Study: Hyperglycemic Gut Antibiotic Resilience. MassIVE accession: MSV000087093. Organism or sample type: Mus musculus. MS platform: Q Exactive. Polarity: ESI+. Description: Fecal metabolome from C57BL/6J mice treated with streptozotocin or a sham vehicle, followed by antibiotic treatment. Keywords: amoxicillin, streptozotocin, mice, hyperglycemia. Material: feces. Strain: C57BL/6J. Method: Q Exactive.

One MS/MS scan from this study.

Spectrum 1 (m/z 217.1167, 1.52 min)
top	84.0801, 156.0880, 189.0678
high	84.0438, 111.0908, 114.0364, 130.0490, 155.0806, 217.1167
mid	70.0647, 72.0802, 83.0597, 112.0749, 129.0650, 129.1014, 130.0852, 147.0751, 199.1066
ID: The ion is C9H17N2O4+. Class: Carboxylic acids and derivatives. Confidence 1.00.
Fragment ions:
217.1167: precursor
199.1066: C9H15N2O3+ (loss of H2O)
155.0806: C7H11N2O2+ (loss of C2H6O2)
147.0751: C5H11N2O3+ (loss of C4H6O)
130.0852: C6H12NO2+ (loss of C3H5NO2)
130.0490: C5H8NO3+ (loss of C4H9NO)
129.1014: C6H13N2O+ (loss of C3H4O3)
129.0650: C5H9N2O2+ (loss of C4H8O2)
112.0749: C6H10NO+
111.0908: C6H11N2+
84.0801: C5H10N+
84.0438: C4H6NO+
83.0597: C4H7N2+
72.0802: C4H10N+
70.0647: C4H8N+
